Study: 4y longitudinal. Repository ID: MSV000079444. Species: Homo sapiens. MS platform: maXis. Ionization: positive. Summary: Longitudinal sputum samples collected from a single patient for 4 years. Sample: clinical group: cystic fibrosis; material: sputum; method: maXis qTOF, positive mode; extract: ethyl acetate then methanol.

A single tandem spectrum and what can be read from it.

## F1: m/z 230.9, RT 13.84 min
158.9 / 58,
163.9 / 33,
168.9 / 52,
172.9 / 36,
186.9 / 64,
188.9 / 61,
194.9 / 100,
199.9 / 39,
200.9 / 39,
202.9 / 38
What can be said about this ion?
Likely inorganic or metal-containing ion.
